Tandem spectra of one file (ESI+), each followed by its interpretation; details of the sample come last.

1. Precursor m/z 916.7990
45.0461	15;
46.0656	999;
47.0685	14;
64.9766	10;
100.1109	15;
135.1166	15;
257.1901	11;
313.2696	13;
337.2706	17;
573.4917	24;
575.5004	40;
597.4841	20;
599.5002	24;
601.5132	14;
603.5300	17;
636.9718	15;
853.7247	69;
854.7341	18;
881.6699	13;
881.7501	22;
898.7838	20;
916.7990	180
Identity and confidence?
Best ion formula, uncertain: C57H106NO7+. This spectrum alone may not be enough to confirm it.
Peak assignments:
- 853.7247 = C55H97O6+ (loss of C2H9NO)
- 916.7990 = C57H106NO7+ precursor

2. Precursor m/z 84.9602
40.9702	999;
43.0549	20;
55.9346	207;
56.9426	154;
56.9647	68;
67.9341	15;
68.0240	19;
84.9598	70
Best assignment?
Likely inorganic or metal-containing ion.

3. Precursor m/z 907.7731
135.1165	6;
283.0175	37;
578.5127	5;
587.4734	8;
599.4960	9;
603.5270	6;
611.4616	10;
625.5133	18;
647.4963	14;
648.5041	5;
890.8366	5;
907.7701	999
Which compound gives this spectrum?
The ion is C57H104NaO6+. Another ion of the same compound would help confirm this.

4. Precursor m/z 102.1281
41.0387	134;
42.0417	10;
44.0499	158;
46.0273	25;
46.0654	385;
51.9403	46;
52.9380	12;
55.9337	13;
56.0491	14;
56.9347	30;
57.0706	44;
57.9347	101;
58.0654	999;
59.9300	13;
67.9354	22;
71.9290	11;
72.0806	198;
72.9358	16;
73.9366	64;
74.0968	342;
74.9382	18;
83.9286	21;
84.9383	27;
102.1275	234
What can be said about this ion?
[M+H]+ of C6H15N, probably Triethylamine, CCN(CC)CC. Class: Organonitrogen compounds.
Peak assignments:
- 41.0387 = C3H5+ (loss of C3H11N)
- 44.0499 = C2H6N+ (loss of C4H10)
- 46.0654 = C2H8N+ (loss of C4H8)
- 57.0706 = C4H9+ (loss of C2H7N)
- 58.0654 = C3H8N+ (loss of C3H8)
- 72.0806 = C4H10N+ (loss of C2H6)
- 74.0968 = C4H12N+ (loss of C2H4)
- 102.1275 = C6H16N+ precursor
Structure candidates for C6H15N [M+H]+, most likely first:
- 80% Triethylamine, CCN(CC)CC
- 20% something else

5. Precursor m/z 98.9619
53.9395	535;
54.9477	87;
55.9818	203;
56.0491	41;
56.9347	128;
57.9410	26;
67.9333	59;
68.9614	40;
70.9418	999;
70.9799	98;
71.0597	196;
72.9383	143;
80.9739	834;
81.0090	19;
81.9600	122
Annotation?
Likely inorganic or metal-containing ion.

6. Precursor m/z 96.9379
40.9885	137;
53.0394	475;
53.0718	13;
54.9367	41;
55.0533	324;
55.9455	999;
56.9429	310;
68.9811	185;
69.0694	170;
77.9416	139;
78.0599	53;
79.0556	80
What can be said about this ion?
Likely inorganic or metal-containing ion. This scan alone may not settle the call.

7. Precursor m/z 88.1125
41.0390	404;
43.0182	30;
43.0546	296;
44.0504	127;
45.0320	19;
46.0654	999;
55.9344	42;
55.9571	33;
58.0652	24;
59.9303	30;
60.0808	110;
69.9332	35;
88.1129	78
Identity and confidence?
Ion C5H14N+, likely [M+H]+ of C5H13N; structure open. Class: Organonitrogen compounds.
Peak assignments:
- 41.0390 = C3H5+ (loss of C2H9N)
- 43.0546 = C3H7+ (loss of C2H7N)
- 44.0504 = C2H6N+ (loss of C3H8)
- 46.0654 = C2H8N+ (loss of C3H6)
- 60.0808 = C3H10N+ (loss of C2H4)
- 88.1129 = C5H14N+ precursor
Structure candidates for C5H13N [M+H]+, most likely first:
- 16% N-ethylpropan-1-amine, CCCNCC
- 8% N,N-dimethylpropan-1-amine, CCCN(C)C
- 4% N-ethylpropan-2-amine, CCNC(C)C
- 3% methanidyl-methyl-propan-2-ylazanium, [CH2-][NH+](C)C(C)C
- 69% something else

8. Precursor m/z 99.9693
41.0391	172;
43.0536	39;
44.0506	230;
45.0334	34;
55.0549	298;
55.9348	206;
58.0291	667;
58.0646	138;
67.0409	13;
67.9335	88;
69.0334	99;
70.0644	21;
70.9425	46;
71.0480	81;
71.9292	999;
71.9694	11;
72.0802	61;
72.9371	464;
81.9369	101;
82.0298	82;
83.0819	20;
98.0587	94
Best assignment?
Formula: undetermined. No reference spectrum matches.

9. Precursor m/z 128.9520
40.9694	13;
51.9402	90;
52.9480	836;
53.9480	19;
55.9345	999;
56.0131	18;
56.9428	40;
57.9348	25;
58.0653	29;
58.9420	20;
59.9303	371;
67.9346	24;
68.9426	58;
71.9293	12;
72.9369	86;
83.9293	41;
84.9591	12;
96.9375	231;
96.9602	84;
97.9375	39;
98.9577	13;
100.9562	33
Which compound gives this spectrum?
Likely inorganic or metal-containing ion.

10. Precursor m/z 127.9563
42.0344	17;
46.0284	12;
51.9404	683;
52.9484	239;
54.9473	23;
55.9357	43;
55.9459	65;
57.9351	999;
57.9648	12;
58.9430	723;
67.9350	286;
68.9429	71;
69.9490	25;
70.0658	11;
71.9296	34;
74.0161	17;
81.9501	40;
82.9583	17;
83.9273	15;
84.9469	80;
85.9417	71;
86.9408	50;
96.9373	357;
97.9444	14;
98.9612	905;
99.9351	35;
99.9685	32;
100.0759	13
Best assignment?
Likely inorganic or metal-containing ion.

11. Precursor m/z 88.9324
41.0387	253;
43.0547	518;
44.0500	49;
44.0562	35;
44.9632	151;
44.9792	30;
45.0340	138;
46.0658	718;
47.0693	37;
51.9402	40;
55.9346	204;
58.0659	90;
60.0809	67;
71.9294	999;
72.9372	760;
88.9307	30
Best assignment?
Likely iron adduct ion: FeHO2+.

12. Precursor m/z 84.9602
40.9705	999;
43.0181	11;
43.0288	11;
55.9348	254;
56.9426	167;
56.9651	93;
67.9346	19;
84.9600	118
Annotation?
Likely inorganic or metal-containing ion.

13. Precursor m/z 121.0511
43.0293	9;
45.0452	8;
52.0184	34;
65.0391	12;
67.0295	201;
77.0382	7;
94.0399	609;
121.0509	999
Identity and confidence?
[M+H]+ of C5H4N4, probably Purine, c1ncc2nc[nH]c2n1.
Peak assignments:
- 52.0184 = C3H2N+ (loss of C2H3N3)
- 67.0295 = C3H3N2+ (loss of C2H2N2)
- 94.0399 = C4H4N3+ (loss of HCN)
- 121.0509 = C5H5N4+ precursor
Structure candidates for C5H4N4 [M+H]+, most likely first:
- 86% Purine, c1ncc2nc[nH]c2n1
- 14% something else

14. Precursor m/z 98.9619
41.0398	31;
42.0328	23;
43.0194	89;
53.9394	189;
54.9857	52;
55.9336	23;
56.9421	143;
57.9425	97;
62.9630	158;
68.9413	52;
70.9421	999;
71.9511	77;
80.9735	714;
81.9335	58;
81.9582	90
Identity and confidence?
Likely inorganic or metal-containing ion.

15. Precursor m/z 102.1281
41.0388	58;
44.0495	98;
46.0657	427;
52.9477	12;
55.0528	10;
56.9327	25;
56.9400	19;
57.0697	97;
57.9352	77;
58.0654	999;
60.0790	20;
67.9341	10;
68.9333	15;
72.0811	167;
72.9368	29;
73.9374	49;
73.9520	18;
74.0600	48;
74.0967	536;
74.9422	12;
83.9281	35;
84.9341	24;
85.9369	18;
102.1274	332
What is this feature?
[M+H]+ of C6H15N, probably Triethylamine, CCN(CC)CC. Class: Organonitrogen compounds.
Peak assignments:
- 41.0388 = C3H5+ (loss of C3H11N)
- 44.0495 = C2H6N+ (loss of C4H10)
- 46.0657 = C2H8N+ (loss of C4H8)
- 57.0697 = C4H9+ (loss of C2H7N)
- 58.0654 = C3H8N+ (loss of C3H8)
- 72.0811 = C4H10N+ (loss of C2H6)
- 74.0967 = C4H12N+ (loss of C2H4)
- 102.1274 = C6H16N+ precursor
Structure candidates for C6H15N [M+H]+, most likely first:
- 80% Triethylamine, CCN(CC)CC
- 20% something else

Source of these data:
Species: Homo sapiens
Mass spectrometer: 6545 Q-TOF LC/MS
Dose: 10 uL injection
Project: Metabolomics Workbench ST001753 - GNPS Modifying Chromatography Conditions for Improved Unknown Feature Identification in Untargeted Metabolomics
Keywords: GNPS
